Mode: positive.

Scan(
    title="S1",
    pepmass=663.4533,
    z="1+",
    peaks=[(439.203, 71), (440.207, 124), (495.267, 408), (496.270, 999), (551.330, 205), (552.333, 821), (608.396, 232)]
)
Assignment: [M+H]+ of C42H63O4P, probably Tris(2,4-di-tert-butylphenyl)phosphate, CC(C)(C)c1ccc(OP(=O)(Oc2ccc(C(C)(C)C)cc2C(C)(C)C)Oc2ccc(C(C)(C)C)cc2C(C)(C)C)c(C(C)(C)C)c1. Elutes at 1263 s.

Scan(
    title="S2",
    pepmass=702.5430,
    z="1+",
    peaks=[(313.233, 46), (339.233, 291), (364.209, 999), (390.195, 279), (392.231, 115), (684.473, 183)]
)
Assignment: Composition C39H77NO7P+; not identified further. A better scan would help confirm this. Elutes at 1306 s.

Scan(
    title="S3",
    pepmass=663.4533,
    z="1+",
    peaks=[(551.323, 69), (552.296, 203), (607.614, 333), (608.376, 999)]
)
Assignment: Composition C42H64O4P+; not identified further. A better scan would help confirm this. Some main peaks are unassigned, so the spectrum may be mixed. Elutes at 1263 s.

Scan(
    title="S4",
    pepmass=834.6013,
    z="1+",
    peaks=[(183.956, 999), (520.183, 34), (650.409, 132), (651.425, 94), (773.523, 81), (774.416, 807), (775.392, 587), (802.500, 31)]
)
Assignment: Best ion formula, uncertain: C48H85NO8P+. A better scan would help confirm this. Some main peaks are unassigned, so the spectrum may be mixed. Elutes at 1195 s.

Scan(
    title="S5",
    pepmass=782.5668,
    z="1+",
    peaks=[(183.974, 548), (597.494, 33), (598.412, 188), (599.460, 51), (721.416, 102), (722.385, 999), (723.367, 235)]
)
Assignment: Best ion formula, uncertain: C44H81NO8P+. A better scan would help confirm this. Some main peaks are unassigned, so the spectrum may be mixed. Elutes at 1139 s.

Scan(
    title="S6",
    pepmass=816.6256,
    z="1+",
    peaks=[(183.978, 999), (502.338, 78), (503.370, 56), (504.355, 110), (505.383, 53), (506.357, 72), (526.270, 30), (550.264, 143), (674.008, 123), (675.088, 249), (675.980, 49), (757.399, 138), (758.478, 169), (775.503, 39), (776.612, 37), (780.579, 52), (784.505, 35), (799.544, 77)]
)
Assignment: Best ion formula, uncertain: C44H87N3O8P+. Another ion of the same compound would help confirm this. Elutes at 1159 s.

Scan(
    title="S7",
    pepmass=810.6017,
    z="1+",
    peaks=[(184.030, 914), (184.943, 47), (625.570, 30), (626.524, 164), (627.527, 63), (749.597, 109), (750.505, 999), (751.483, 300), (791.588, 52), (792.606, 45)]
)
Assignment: Best ion formula, uncertain: C46H85NO8P+. Some main peaks are unassigned, so the spectrum may be mixed. Elutes at 1266 s.

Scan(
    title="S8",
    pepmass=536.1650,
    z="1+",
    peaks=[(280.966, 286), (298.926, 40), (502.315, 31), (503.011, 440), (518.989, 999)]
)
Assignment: Reads as siloxane background ion. A better scan would help confirm this. Elutes at 1111 s.

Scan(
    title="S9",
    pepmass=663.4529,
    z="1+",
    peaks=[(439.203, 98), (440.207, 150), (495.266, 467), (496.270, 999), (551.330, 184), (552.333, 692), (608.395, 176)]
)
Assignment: [M+H]+ of C42H63O4P, probably Tris(2,4-di-tert-butylphenyl)phosphate, CC(C)(C)c1ccc(OP(=O)(Oc2ccc(C(C)(C)C)cc2C(C)(C)C)Oc2ccc(C(C)(C)C)cc2C(C)(C)C)c(C(C)(C)C)c1. Elutes at 1255 s.

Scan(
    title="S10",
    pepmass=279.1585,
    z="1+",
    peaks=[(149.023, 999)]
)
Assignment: C16H23O4+; most likely C16H22O4 as [M+H]+. No structure assigned. Elutes at 1066 s.
Peak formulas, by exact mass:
  149.023 C8H5O3+ (loss of C8H18O)
Possible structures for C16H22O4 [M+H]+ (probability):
  Dibutyl phthalate, CCCCOC(=O)c1ccccc1C(=O)OCCCC (27%)
  Diisobutyl phthalate, CC(C)COC(=O)c1ccccc1C(=O)OCC(C)C (6%)
  Octyl hydrogen phthalate, CCCCCCCCOC(=O)c1ccccc1C(=O)O (5%)
  none of these (62%)

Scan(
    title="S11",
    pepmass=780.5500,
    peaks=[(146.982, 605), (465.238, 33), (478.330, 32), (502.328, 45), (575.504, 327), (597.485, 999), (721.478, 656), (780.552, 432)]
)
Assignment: C42H80NNaO8P+; most likely C42H80NO8P as [M+Na]+. No structure assigned. Likely class: Glycerophospholipids. Elutes at 1134 s.
Peak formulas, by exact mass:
  780.552 precursor
  721.478 C39H71NaO8P+ (loss of C3H9N)
  146.982 C2H5NaO4P+

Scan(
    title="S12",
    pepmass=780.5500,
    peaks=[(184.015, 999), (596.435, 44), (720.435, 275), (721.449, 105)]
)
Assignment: Likely the lipid PC 36:5 (C44H78NO8P, [M+H]+). Elutes at 1053 s.
Peak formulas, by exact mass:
  184.015 C7H7NO3P+

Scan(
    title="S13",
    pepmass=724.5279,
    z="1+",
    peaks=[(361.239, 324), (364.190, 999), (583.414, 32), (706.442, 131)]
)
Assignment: Best ion formula, uncertain: C41H75NO7P+. Likely class: Glycerophospholipids. A better scan would help confirm this. Elutes at 1205 s.
Peak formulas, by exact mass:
  364.190 C23H26NO3+
  361.239 C22H33O4+

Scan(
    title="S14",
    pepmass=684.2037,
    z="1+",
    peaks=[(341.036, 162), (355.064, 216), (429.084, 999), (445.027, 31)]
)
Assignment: Reads as siloxane background ion. A better scan would help confirm this. Elutes at 1293 s.

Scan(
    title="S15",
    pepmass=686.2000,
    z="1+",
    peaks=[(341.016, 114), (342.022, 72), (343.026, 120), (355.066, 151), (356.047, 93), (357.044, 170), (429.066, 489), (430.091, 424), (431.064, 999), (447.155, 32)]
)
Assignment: Reads as siloxane background ion. A better scan would help confirm this. Elutes at 1287 s.

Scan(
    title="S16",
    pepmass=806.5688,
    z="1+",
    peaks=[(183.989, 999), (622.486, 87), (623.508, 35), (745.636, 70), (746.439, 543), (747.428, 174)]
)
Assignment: Best ion formula, uncertain: C46H81NO8P+. Elutes at 1076 s.

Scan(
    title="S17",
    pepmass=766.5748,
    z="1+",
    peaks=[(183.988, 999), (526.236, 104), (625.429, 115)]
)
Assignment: Best ion formula, uncertain: C44H81NO7P+. A better scan would help confirm this. Elutes at 1182 s.

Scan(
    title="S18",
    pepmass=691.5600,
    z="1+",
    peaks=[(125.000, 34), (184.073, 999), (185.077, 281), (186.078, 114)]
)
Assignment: Reads as inorganic or metal-containing ion. A better scan would help confirm this. Elutes at 1031 s.

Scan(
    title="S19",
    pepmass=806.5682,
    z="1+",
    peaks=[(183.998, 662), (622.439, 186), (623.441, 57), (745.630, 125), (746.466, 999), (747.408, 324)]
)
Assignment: Best ion formula, uncertain: C46H81NO8P+. Some main peaks are unassigned, so the spectrum may be mixed. Elutes at 1056 s.

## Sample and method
Mass spectrometer: LTQ Velos ETD
Sample: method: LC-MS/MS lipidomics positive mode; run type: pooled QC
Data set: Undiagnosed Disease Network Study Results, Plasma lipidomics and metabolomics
